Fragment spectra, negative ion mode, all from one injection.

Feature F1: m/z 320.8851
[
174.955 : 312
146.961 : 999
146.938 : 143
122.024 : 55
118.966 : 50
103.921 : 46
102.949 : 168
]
Reads as inorganic or metal-containing ion. (p = 0.80). tR 1.9 min. CE 40.

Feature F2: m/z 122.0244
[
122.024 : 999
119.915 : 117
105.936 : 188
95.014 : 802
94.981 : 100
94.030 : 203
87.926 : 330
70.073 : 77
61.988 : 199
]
Mass differences fit HCN to 95.014, CO to 94.030. tR 2.0 min. CE 40.

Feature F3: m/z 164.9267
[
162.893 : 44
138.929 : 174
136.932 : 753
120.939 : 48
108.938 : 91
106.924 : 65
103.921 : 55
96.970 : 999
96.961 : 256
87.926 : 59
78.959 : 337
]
Reads as inorganic or metal-containing ion. (p = 0.80) The spectrum may be mixed. tR 1.9 min. CE 40.

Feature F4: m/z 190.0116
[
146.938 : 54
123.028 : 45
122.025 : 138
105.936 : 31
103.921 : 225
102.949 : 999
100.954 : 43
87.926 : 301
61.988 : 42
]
Reads as inorganic or metal-containing ion. (p = 0.80). tR 1.9 min. CE 40.

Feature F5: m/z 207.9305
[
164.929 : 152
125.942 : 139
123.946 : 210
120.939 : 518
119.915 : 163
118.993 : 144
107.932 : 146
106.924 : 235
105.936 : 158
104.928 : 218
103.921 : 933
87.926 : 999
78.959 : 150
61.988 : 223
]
Reads as inorganic or metal-containing ion. (p = 0.80). tR 1.9 min. CE 40.

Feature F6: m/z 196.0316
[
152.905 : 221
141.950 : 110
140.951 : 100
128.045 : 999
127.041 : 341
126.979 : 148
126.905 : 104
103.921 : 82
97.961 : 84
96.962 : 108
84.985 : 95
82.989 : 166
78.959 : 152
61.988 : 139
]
Reads as inorganic or metal-containing ion. (p = 0.80). tR 1.9 min. CE 40.

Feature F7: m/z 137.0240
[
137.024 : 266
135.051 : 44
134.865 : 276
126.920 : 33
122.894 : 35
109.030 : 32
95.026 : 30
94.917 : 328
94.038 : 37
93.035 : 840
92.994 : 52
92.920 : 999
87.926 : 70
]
The ion is C7H5O3-. The spectrum may be mixed. tR 1.9 min. CE 40.

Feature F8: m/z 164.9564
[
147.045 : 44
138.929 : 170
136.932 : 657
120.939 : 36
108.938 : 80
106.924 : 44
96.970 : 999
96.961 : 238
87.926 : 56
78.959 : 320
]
Reads as inorganic or metal-containing ion. (p = 0.80) The spectrum may be mixed. tR 2.0 min. CE 40.

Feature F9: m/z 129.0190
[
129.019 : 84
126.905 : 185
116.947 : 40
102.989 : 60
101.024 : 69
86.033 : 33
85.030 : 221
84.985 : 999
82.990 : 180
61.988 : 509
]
No confident match or formula. The spectrum may be mixed. tR 2.0 min. CE 40.

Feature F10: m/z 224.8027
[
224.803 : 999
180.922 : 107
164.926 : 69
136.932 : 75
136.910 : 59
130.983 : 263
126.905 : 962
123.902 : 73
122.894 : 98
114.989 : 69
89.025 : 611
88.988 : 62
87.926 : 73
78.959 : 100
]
Reads as inorganic or metal-containing ion. (p = 0.80). tR 1.9 min. CE 40.

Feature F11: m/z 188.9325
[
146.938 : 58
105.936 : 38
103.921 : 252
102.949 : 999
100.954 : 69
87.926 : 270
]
Reads as inorganic or metal-containing ion. (p = 0.80). tR 2.0 min. CE 40.

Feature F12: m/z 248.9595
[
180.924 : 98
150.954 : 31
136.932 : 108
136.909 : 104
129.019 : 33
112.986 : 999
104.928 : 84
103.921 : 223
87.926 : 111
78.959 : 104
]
Reads as inorganic or metal-containing ion. (p = 0.80). tR 2.0 min. CE 40.

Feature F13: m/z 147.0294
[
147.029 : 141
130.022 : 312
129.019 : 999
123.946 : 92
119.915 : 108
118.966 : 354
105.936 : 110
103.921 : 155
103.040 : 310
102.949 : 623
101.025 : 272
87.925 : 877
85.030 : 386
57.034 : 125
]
Mass differences fit H2O to 129.019, CO2 to 103.040. The spectrum may be mixed. tR 2.0 min. CE 40.

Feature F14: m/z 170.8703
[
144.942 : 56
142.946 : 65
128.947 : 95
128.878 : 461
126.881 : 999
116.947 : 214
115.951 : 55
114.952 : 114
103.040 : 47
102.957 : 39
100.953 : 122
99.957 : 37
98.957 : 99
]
Reads as inorganic or metal-containing ion. (p = 0.80). tR 2.0 min. CE 40.

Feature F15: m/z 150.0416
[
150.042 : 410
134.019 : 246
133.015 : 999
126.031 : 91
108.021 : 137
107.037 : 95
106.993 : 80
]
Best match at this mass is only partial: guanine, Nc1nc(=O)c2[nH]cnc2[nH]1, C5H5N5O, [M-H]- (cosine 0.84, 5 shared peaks). Mass differences fit NH3 to 133.015. tR 1.9 min. CE 40.

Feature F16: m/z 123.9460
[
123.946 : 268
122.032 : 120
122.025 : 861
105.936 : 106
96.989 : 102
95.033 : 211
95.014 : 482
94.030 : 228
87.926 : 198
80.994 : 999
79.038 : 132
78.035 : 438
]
Mass differences fit H2O to 105.936, 2 H2O to 87.926. tR 1.9 min. CE 40.

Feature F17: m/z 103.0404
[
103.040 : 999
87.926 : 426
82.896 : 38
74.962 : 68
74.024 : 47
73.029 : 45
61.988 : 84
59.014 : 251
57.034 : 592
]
Best ion formula, uncertain: C4H7O3-. (p = 0.82) The spectrum may be mixed. tR 1.9 min. CE 40.
Peak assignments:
- 57.034 = C3H5O- loss of CH2O2
- 59.014 = C2H3O2- loss of C2H4O
- 73.029 = C3H5O2- loss of CH2O
- 103.040 = precursor

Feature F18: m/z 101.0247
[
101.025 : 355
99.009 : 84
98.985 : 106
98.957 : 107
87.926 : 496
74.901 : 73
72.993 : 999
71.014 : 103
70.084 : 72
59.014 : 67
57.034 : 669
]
Mass differences fit C2H4 to 72.993, CH2O to 71.014, CO2 to 57.034. tR 1.9 min. CE 40.

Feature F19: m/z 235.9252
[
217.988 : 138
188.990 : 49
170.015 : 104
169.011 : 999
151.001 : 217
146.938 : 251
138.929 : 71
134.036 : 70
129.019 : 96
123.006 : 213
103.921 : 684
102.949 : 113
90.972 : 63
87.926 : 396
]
Reads as inorganic or metal-containing ion. This scan alone may not settle the call. (p = 0.78). tR 2.0 min. CE 40.

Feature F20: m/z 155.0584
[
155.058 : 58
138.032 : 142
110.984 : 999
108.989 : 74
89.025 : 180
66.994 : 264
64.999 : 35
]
Unknown. The spectrum may be mixed. tR 1.9 min. CE 40.

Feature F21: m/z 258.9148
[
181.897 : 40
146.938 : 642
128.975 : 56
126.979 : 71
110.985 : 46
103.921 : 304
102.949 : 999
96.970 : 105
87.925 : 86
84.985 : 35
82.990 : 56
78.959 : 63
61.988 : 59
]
Reads as inorganic or metal-containing ion. (p = 0.80). tR 1.9 min. CE 40.

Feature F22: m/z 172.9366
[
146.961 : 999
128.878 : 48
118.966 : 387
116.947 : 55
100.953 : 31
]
Reads as inorganic or metal-containing ion. (p = 0.80). tR 2.0 min. CE 40.

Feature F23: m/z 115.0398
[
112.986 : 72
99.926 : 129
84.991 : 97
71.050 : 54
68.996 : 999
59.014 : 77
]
Ion C5H7O3-, likely [M-H]- of C5H8O3; structure open. Some main peaks are unassigned, so the spectrum may be mixed. The spectrum may be mixed. tR 1.9 min. CE 40.

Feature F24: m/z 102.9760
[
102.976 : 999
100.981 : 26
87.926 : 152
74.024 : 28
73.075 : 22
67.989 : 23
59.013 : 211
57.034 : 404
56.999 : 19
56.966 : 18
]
No annotation. The spectrum may be mixed. tR 1.9 min. CE 40.

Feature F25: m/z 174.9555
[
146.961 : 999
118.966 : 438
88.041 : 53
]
Mass differences fit CO to 146.961. tR 1.9 min. CE 40.

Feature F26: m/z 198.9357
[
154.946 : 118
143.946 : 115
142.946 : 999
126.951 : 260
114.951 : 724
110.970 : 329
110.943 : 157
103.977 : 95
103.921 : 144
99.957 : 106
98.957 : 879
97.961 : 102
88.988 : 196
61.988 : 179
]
Reads as inorganic or metal-containing ion. (p = 0.80). tR 1.9 min. CE 40.

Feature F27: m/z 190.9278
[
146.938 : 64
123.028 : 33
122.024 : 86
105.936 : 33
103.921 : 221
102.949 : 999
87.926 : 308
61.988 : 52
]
Reads as inorganic or metal-containing ion. (p = 0.80). tR 1.9 min. CE 40.

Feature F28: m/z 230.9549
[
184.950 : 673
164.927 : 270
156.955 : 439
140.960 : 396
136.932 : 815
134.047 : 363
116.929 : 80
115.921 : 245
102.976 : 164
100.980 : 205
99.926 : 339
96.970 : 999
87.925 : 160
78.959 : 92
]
Reads as inorganic or metal-containing ion. (p = 0.80). tR 1.9 min. CE 40.

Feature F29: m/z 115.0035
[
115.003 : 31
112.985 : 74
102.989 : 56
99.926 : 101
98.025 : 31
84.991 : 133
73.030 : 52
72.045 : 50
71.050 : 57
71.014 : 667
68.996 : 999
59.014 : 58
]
The ion is C4H3O4-. The spectrum may be mixed. tR 2.0 min. CE 40.

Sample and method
Organism: Caenorhabditis elegans
Fraction: 4.5-5 min
Treatment: heat shock
Method: negative mode
Run details: fractionation: fraction 4.5-5 min
Dataset: Heatshock response of C. elegans using IROA (II)
